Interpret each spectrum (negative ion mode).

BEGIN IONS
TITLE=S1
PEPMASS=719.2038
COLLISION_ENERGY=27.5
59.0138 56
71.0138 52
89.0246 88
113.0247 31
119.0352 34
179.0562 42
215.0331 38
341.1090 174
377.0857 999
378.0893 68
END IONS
Fragments with one fitting formula: 89.0246 C3H5O3-, 71.0138 C3H3O2-, 59.0138 C2H3O2-. Ranked ion formulas (unconfirmed): C43H31N2O9- 0.09.

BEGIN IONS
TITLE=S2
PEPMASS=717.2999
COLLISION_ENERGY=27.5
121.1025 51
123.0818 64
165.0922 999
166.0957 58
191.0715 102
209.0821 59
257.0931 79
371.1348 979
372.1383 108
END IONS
Fragments with one fitting formula: 123.0818 C8H11O-, 121.1025 C9H13-.

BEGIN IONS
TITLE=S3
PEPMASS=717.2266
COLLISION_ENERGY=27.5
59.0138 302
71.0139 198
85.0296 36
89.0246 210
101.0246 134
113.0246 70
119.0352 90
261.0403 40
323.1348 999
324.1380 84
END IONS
Fragments with one fitting formula: 119.0352 C4H7O4-, 113.0246 C5H5O3-, 101.0246 C4H5O3-, 89.0246 C3H5O3-, 71.0139 C3H3O2-, 59.0138 C2H3O2-. Often a marker: 89.0246 (lactate); isomers are possible. Ranked ion formulas (unconfirmed): C31H41O19- 0.43.

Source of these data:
Species named by the depositors: Hypericum longistylum
Instrument: Q Exactive
Title: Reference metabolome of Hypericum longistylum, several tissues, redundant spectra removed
